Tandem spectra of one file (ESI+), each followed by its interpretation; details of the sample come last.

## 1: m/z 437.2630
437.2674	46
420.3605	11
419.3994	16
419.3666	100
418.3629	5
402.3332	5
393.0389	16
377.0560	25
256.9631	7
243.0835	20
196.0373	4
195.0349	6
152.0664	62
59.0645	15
Tentative composition C21H42O7P+. A better scan would help confirm this. RT = 187 s

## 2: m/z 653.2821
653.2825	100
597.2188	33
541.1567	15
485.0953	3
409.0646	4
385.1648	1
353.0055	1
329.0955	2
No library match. Formula candidates: C36H40F3N2O6+ (100% of fragment height). Losses from the precursor: C4H8 to 597.2188. RT = 223 s

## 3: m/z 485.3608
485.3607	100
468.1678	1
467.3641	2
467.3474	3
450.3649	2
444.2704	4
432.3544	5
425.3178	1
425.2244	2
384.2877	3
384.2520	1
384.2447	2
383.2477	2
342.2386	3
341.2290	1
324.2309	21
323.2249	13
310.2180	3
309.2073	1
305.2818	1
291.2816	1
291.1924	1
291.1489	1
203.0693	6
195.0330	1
Tentative composition C29H50NaO4+. This ion alone may not settle the call. RT = 195 s

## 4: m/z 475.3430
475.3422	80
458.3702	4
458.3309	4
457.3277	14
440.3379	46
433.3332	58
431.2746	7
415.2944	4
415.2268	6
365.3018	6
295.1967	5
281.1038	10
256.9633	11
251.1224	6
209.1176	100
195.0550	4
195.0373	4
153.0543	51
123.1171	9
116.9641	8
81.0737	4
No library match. No confident formula. Losses from the precursor: C2H2O to 433.3332. Fragments with one fitting formula: 123.1171 C9H15+. RT = 213 s

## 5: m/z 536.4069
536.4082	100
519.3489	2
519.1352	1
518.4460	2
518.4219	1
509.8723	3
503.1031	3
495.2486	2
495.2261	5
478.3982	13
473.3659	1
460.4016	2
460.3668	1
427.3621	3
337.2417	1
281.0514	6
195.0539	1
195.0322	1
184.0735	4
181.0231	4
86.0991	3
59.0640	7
Tentative composition C28H59NO6P+. RT = 223 s

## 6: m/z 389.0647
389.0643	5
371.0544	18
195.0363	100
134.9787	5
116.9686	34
The ion at 195.0363 would be the monomer if this is a proton-bound dimer. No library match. No confident formula. Losses from the precursor: H2O to 371.0544. RT = 240 s

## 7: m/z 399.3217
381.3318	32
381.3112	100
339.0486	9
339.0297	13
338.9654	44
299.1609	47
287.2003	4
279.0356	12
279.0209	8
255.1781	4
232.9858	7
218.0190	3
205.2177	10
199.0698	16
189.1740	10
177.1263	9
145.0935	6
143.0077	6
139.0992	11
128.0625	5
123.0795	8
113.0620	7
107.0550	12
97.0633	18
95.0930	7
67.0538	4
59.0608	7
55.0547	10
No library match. No confident formula. Losses from the precursor: H2O to 381.3112. Fragments with one fitting formula: 59.0608 C2H7N2+, 55.0547 C4H7+. RT = 187 s

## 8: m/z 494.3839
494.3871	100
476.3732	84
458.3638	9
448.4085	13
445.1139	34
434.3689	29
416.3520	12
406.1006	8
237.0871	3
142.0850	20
Tentative composition C29H52NO5+. RT = 202 s.
Annotated peaks: m/z 416.3520 C27H46NO2+ (C2H6O3 lost); m/z 458.3638 C29H48NO3+ (2 H2O lost); m/z 476.3732 C29H50NO4+ (H2O lost); m/z 494.3871 C29H52NO5+ precursor
Ranked candidates: CCC(C(C)C)C(O)C(O)C(C)C1CCC2C3CNC(=O)C4CC(O)C(O)CC4(C)C3CCC12C as [M+H]+ (16%); CCC(C(C)C)C(O)C(O)C(C)C1CCC2C3CC(=O)NC4CC(O)C(O)CC4(C)C3CCC12C as [M+H]+ (7%); CC12CCC(O)CC1CCC1C3CC4OC5(CC(C)(C)C(C)(C)O5)C(C)(O)C4C3(C)CC(O)C12 as [M+NH4]+ (4%); something else (73%)

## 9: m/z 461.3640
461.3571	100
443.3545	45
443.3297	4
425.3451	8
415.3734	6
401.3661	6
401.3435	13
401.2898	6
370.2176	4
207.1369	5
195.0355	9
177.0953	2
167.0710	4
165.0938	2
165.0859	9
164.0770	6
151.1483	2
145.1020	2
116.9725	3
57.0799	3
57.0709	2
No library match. Formula candidates: C26H53O4S+ (52% of fragment height). Losses from the precursor: H2O to 443.3545, 2 H2O to 425.3451, C2H4O2 to 401.3435. Fragments with one fitting formula: 151.1483 C11H19+, 57.0709 C4H9+. RT = 185 s

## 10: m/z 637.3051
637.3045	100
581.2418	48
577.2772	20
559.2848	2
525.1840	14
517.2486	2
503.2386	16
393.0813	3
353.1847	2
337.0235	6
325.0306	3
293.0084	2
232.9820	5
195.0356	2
Tentative composition C33H51O8P2+. This ion alone may not settle the call. RT = 188 s

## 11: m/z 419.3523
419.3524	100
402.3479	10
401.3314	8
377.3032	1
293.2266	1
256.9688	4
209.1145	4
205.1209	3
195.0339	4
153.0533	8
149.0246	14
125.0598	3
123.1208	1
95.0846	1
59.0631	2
Tentative composition C27H47O3+. A better scan would help confirm this. RT = 249 s

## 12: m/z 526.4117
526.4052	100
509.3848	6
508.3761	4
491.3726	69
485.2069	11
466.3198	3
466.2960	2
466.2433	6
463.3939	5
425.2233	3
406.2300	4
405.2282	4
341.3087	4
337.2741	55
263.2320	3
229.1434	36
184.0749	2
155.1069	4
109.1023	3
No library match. Formula candidates: C30H56NO6+ (54% of fragment height). If C30H56NO6+: fragments: 509.3848 C30H53O6+, 491.3726 C30H51O5+, 337.2741 C21H37O3+, 229.1434 C12H21O4+, 155.1069 C9H15O2+. RT = 198 s

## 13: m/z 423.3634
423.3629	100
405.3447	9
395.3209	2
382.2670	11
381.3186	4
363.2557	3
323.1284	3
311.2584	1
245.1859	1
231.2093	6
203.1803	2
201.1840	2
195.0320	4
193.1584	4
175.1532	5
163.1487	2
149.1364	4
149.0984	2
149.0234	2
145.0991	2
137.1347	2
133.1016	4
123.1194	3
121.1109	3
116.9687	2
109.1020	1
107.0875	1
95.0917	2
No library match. No confident formula. Losses from the precursor: C3H6 to 381.3186. Fragments with one fitting formula: 163.1487 C12H19+, 133.1016 C10H13+, 109.1020 C8H13+. RT = 207 s

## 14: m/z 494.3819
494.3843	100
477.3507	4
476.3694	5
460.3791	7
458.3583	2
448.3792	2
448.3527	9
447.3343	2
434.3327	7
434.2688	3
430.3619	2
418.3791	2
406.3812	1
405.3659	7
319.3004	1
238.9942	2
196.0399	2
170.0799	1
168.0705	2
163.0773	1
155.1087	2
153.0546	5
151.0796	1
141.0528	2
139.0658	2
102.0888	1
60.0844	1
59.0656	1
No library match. No confident formula. Losses from the precursor: CH2O2 to 448.3792. RT = 247 s

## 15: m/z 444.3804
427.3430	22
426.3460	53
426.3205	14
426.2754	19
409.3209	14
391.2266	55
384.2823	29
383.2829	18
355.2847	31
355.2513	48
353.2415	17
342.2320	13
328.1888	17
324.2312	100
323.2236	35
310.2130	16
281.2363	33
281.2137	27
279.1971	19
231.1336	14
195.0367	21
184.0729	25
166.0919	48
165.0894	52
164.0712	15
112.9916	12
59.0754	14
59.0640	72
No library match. No confident formula. RT = 201 s

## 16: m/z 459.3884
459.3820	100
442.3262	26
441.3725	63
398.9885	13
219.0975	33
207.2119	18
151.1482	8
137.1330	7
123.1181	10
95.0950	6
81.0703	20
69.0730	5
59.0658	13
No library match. No confident formula. Fragments with one fitting formula: 151.1482 C11H19+, 137.1330 C10H17+, 81.0703 C6H9+. RT = 227 s

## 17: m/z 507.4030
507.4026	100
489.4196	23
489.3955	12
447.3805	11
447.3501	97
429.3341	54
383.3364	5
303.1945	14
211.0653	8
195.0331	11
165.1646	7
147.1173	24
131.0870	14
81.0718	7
Tentative composition C31H55O5+. RT = 243 s

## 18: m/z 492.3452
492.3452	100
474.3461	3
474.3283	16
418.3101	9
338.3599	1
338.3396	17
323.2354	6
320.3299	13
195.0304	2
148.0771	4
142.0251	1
Tentative composition C25H51NO6P+. RT = 182 s

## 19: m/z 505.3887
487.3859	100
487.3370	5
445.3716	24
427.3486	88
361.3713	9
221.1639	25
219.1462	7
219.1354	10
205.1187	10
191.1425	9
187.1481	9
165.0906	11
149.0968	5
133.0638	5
Tentative composition C31H53O5+. A better scan would help confirm this. RT = 182 s

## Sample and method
Study organism: Homo sapiens/Rattus norvegicus
Method: QTOF positive mode
Study: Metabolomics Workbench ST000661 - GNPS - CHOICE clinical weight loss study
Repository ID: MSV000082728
